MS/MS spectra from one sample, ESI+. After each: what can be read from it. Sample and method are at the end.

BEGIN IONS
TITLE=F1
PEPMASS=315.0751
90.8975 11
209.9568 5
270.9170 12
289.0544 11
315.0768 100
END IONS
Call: Ion formula probably C10H16N2NaO8+. Another ion of the same compound would help confirm this. Elutes at 11 s.

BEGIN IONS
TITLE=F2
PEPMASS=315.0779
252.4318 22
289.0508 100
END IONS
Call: The ion is C10H16N2NaO8+. Another ion of the same compound would help confirm this. Elutes at 89 s.

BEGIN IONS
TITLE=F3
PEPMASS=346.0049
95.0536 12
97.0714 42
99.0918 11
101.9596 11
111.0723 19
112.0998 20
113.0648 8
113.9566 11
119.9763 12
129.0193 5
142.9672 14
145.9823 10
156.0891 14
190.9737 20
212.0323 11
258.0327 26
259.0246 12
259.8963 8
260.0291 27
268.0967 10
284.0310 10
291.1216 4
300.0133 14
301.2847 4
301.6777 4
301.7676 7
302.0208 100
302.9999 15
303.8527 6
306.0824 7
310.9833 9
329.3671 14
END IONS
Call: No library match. No formula scored well. Precursor loses HNCO to 302.9999. Fragments with one fitting formula: 99.0918 C5H11N2+. Elutes at 192 s.

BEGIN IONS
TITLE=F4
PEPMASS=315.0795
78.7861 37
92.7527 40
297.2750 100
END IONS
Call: Ion formula probably C10H16N2NaO8+. Another ion of the same compound would help confirm this. Elutes at 203 s.

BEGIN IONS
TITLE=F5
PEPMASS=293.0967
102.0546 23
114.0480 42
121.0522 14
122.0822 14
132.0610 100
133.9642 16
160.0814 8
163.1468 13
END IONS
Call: [M+H]+ of C10H16N2O8, probably EDTA, O=C(O)CN(CCN(CC(=O)O)CC(=O)O)CC(=O)O. Some main peaks are unassigned, so the spectrum may be mixed. Elutes at 273 s.

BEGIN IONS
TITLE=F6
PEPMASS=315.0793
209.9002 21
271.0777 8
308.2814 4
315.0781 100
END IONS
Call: Ion formula probably C10H16N2NaO8+. Another ion of the same compound would help confirm this. Elutes at 331 s.

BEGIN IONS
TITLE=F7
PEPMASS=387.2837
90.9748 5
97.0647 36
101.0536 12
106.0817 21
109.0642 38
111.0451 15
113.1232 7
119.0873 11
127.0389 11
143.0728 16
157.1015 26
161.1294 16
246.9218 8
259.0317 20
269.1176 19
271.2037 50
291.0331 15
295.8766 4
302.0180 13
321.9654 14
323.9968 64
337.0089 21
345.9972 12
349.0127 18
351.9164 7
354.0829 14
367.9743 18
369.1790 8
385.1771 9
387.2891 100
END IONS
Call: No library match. No formula scored well. Fragments with one fitting formula: 127.0389 C6H7O3+, 97.0647 C6H9O+. Elutes at 421 s.

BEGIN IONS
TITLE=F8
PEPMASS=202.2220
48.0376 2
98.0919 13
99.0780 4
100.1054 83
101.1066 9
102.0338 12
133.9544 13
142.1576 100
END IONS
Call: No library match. No formula scored well. Elutes at 425 s.

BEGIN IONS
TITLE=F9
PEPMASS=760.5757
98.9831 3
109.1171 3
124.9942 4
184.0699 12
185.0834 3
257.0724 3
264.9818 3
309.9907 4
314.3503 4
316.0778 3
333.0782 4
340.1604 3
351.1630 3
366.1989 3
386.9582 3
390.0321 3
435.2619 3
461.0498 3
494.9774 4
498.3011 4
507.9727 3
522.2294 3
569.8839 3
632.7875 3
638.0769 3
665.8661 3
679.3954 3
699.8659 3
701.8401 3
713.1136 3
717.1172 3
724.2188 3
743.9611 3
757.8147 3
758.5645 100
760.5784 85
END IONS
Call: Ion formula probably C42H83NO8P+. Elutes at 452 s.

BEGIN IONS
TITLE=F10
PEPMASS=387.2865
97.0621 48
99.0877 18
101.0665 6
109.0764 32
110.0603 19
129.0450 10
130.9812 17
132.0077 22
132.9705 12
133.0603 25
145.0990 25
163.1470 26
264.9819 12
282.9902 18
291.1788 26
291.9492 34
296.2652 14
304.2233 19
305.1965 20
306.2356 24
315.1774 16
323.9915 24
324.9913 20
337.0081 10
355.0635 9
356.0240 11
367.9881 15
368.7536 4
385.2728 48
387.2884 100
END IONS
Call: Ion formula probably C25H39O3+. Some main peaks are unassigned, so the spectrum may be mixed. Elutes at 497 s.

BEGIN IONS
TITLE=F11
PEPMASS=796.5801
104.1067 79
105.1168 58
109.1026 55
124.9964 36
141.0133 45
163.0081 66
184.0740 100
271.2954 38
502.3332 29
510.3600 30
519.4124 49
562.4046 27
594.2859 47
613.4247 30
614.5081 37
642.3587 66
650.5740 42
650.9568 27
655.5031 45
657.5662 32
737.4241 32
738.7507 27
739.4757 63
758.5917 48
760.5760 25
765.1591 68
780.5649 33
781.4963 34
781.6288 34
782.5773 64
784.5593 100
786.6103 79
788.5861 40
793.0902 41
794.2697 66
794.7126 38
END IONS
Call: Ion C45H83NO8P+, likely [M+H]+ of C45H82NO8P; structure open. Elutes at 563 s.

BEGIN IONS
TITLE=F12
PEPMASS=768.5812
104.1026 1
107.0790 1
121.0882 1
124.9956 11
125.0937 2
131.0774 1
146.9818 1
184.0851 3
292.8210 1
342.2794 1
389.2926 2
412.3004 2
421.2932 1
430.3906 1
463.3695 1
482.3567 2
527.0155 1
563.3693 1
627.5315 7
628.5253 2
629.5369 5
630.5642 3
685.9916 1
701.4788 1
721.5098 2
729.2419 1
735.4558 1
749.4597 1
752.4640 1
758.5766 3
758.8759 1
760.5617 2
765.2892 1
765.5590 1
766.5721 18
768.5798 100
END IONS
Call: Ion formula probably C44H83NO7P+. Another ion of the same compound would help confirm this. Elutes at 608 s.

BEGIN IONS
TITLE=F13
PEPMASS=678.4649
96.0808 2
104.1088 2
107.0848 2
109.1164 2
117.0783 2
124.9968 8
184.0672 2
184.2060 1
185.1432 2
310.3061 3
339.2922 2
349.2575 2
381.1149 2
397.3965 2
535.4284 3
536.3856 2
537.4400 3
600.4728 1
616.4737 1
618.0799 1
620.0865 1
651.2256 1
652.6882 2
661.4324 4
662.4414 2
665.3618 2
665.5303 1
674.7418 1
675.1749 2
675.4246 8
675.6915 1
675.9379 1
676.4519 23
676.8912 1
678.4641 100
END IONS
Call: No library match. No formula scored well. Fragments with one fitting formula: 107.0848 C8H11+, 96.0808 C6H10N+. Elutes at 609 s.

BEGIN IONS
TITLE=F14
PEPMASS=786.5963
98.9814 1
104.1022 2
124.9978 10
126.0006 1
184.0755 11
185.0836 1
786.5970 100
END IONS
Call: The ion is C44H85NO8P+. Elutes at 610 s.

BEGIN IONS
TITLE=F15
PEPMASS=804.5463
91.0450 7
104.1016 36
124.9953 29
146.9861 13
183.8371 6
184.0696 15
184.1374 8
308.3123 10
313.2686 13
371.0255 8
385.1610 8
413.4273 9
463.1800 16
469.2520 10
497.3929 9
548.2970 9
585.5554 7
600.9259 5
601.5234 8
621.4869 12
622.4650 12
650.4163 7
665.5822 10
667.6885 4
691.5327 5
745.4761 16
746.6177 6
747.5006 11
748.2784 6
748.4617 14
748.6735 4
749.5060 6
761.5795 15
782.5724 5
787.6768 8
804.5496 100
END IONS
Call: Ion formula probably C46H79NO8P+. Elutes at 626 s.

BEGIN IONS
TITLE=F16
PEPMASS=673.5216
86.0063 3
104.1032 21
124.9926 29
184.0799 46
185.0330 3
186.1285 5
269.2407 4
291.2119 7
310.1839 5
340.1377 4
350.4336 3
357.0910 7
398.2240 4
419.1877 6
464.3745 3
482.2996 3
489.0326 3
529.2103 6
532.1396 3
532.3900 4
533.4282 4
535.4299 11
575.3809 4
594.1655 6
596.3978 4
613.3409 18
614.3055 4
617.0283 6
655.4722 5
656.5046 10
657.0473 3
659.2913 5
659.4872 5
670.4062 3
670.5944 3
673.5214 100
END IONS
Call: Ion formula probably C37H74N2O6P+. This scan alone may not settle the call. Elutes at 629 s.

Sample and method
Acquired on: micrOTOF-Q II
Run type: blank
Data set: Study on the metabolomics and lipidomics approach of cells infected by SARS-CoV-2 virus
